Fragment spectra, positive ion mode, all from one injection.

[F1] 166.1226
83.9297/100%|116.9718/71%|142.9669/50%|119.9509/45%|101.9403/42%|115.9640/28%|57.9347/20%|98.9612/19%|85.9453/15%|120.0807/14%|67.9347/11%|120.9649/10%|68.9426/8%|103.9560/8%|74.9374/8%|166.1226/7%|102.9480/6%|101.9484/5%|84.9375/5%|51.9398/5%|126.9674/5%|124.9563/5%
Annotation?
Best ion formula, uncertain: C10H16NO+. A better scan would help confirm this. Some main peaks are unassigned, so the spectrum may be mixed. It comes off at 2 s. Collision energy 35.

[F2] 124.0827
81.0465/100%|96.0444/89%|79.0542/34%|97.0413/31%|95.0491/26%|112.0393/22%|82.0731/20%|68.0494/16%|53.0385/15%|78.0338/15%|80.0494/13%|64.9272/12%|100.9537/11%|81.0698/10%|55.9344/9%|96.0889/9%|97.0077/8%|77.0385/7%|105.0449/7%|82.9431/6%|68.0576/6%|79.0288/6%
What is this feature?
Neutral losses: C2H2O to 82.0731. It comes off at 2 s. Collision energy 35.

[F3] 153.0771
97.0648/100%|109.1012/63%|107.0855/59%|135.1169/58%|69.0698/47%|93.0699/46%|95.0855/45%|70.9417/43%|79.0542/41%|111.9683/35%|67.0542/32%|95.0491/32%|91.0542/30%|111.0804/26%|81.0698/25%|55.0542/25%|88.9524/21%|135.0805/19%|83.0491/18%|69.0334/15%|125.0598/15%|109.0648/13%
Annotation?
Likely formula C6H8N4O ([M+H]+, ion C6H9N4O+). It comes off at 2 s. Collision energy 35.

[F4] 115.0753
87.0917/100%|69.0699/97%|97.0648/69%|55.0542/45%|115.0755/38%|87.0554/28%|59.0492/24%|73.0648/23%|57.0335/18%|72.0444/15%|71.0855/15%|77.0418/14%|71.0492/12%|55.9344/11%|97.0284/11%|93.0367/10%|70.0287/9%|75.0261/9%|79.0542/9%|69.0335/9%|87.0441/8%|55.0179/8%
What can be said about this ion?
Likely formula C6H10O2 ([M+H]+, ion C6H11O2+). The spectrum may be mixed. It comes off at 5 s. Collision energy 35.
Chance of each structure for C6H10O2 [M+H]+: 3-hexenoic acid, CCC=CCC(=O)O, p=0.10 | 4-methyl-4-pentenoic acid, C=C(C)CCC(=O)O, p=0.08 | 5-Hexanolide, CC1CCCC(=O)O1, p=0.04 | 4-ethyl-4-methyloxetan-2-one, CCC1(C)CC(=O)O1, p=0.03 | none of these, p=0.75
Peaks: m/z 55.0179 C3H3O+ loss of C3H8O | m/z 55.0542 C4H7+ loss of C2H4O2 | m/z 57.0335 C3H5O+ loss of C3H6O | m/z 59.0492 C3H7O+ loss of C3H4O | m/z 69.0335 C4H5O+ loss of C2H6O | m/z 69.0699 C5H9+ loss of CH2O2 | m/z 71.0492 C4H7O+ loss of C2H4O | m/z 71.0855 C5H11+ loss of CO2 | m/z 73.0648 C4H9O+ loss of C2H2O | m/z 79.0542 C6H7+ loss of 2 H2O | m/z 87.0441 C4H7O2+ loss of C2H4 | m/z 97.0648 C6H9O+ loss of H2O | m/z 115.0755 C6H11O2+ precursor

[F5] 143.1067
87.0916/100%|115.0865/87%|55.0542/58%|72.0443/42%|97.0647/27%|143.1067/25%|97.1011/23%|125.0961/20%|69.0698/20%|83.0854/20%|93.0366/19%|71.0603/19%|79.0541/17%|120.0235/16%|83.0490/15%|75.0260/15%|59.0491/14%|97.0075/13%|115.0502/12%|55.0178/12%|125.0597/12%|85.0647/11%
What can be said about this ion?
Likely formula C8H14O2 ([M+H]+, ion C8H15O2+). The spectrum may be mixed. It comes off at 6 s. Collision energy 35.

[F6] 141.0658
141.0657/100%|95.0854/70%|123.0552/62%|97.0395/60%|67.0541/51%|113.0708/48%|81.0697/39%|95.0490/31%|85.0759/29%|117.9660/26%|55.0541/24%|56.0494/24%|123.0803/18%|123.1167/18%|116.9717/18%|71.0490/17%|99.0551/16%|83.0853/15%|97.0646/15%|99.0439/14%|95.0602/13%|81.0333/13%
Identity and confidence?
Ion formula C6H9N2O2+; adduct and structure open. The spectrum may be mixed. It comes off at 15 s. Collision energy 35.
Peaks: m/z 55.0541 C4H7+ loss of C2H2N2O2 | m/z 56.0494 C3H6N+ loss of C3H3NO2 | m/z 67.0541 C5H7+ loss of CH2N2O2 | m/z 71.0490 C4H7O+ loss of C2H2N2O | m/z 81.0333 C5H5O+ loss of CH4N2O | m/z 85.0759 C4H9N2+ loss of C2O2 | m/z 95.0602 C5H7N2+ loss of CH2O2 | m/z 97.0395 C4H5N2O+ loss of C2H4O | m/z 99.0551 C4H7N2O+ loss of C2H2O | m/z 113.0708 C5H9N2O+ loss of CO | m/z 123.0552 C6H7N2O+ loss of H2O | m/z 141.0657 C6H9N2O2+ precursor

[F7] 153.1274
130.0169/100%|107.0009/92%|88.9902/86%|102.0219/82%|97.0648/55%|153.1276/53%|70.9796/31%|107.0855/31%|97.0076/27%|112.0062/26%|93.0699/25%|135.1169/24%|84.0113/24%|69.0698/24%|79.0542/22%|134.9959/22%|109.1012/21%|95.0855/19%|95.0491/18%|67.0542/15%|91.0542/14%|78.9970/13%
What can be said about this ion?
Likely formula C10H16O ([M+H]+, ion C10H17O+). Some main peaks are unassigned, so the spectrum may be mixed. The spectrum may be mixed. It comes off at 45 s. Collision energy 35.

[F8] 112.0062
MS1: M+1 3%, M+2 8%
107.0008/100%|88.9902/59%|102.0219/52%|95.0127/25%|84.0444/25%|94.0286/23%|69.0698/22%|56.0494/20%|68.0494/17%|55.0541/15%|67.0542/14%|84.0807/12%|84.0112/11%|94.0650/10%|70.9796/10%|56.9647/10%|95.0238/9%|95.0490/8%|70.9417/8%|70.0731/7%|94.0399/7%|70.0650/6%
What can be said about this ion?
Neutral losses: CO to 84.0112. It comes off at 46 s. Collision energy 35.

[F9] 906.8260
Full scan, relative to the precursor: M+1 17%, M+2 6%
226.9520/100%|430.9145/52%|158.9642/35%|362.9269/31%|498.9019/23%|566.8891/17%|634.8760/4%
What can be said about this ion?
Likely salt cluster ion: C13H13O26Na14+. It comes off at 56 s. Collision energy 35.

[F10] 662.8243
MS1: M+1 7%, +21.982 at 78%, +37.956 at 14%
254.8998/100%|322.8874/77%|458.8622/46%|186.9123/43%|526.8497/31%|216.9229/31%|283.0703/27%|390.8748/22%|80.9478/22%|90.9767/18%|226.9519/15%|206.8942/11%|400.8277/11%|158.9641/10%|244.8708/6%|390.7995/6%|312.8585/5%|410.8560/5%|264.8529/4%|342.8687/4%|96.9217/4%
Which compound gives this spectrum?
Likely inorganic or metal-containing ion. It comes off at 57 s. Collision energy 35.

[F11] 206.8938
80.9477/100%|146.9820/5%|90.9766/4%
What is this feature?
Likely salt cluster ion: CHO2Cl2Na4+. It comes off at 59 s. Collision energy 35.

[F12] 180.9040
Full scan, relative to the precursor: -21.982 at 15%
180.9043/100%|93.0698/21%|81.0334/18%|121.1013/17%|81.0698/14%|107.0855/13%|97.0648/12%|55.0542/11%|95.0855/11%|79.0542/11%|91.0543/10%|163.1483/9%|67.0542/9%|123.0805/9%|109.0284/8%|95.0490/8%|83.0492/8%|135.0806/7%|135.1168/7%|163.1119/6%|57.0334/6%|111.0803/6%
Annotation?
No confident match or formula. It comes off at 59 s. Collision energy 35.

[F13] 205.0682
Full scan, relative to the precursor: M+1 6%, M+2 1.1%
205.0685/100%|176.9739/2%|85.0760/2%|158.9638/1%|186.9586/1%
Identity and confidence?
Best ion formula, uncertain: C6H14NaO6+. It comes off at 61 s. Collision energy 35.

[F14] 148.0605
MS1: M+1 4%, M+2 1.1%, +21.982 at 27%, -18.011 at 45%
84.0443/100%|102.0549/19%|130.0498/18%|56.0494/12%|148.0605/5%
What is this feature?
Likely glutamic acid, NC(CCC(=O)O)C(=O)O or a close isomer (C5H9NO4, [M+H]+). Class: Carboxylic acids and derivatives. It comes off at 61 s. Collision energy 35.
Chance of each structure for C5H9NO4 [M+H]+: glutamic acid, NC(CCC(=O)O)C(=O)O, p=0.47 | none of these, p=0.53
Peaks: m/z 56.0494 C3H6N+ loss of C2H4O4 | m/z 84.0443 C4H6NO+ loss of CH2O2 + H2O | m/z 102.0549 C4H8NO2+ loss of CH2O2 | m/z 130.0498 C5H8NO3+ loss of H2O | m/z 148.0605 C5H10NO4+ precursor

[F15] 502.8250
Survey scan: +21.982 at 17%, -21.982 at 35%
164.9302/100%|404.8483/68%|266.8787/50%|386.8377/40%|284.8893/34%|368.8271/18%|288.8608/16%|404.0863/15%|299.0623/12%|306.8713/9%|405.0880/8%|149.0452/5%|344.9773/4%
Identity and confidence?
Likely inorganic or metal-containing ion. It comes off at 62 s. Collision energy 35.

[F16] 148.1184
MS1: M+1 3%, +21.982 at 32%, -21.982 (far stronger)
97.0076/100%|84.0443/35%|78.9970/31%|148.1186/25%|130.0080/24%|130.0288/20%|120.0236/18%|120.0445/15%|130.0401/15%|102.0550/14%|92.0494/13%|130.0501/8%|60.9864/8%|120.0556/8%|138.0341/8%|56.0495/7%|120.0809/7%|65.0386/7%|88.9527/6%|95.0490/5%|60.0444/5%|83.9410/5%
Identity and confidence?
Unknown. It comes off at 90 s. Collision energy 35.

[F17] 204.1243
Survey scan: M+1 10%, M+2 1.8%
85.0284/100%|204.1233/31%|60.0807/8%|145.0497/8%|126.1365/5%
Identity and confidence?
Best ion formula, uncertain: C10H14N5+. This ion alone may not settle the call. Some main peaks are unassigned, so the spectrum may be mixed. It comes off at 94 s. Collision energy 35.

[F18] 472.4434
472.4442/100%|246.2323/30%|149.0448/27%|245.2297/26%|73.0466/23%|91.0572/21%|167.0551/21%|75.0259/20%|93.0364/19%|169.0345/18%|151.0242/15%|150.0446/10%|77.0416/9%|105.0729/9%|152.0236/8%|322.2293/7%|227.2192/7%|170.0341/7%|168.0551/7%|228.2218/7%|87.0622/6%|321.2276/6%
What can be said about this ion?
Small ions: 168.0551 C10H6N3+, 149.0448 C5H9O5+. It comes off at 122 s. Collision energy 35.

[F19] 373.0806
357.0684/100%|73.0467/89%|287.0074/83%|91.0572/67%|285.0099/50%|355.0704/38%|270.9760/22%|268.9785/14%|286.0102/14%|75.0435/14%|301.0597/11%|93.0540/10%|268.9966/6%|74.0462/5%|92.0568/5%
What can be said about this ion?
Likely siloxane background ion. The spectrum may be mixed. It comes off at 123 s. Collision energy 35.

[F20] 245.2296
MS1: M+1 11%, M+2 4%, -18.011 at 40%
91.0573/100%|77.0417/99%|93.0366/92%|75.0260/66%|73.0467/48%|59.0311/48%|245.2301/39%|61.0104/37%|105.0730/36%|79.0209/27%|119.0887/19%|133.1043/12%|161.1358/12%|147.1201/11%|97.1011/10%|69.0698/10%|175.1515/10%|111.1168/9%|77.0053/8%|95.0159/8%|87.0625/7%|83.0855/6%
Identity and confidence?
Unassigned. It comes off at 129 s. Collision energy 35.

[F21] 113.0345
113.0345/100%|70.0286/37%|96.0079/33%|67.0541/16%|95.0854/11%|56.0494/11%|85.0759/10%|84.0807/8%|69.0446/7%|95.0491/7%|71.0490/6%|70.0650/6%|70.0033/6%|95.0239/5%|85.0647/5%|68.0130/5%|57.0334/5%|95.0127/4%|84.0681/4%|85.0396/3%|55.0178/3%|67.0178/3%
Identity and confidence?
[M+H]+ of C4H4N2O2; best candidate, uncertain: Uracil, O=c1cc[nH]c(=O)[nH]1. The spectrum may be mixed. It comes off at 130 s. Collision energy 35.

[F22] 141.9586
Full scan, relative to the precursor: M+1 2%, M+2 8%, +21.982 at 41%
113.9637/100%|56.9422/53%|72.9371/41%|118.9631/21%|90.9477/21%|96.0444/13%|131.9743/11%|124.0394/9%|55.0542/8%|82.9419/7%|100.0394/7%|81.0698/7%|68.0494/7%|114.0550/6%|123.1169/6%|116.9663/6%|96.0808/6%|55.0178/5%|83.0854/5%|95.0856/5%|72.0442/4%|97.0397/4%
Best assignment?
Likely iron adduct ion: FeC3H4NO2+. It comes off at 156 s. Collision energy 35.

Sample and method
Organism: Homo sapiens
Acquired on: Thermo Orbitrap Fusion Lumos Tribrid
Material: pre-infusion CD19 CAR-T cells
Clinical group: leukemia
Method: reversed-phase positive mode
This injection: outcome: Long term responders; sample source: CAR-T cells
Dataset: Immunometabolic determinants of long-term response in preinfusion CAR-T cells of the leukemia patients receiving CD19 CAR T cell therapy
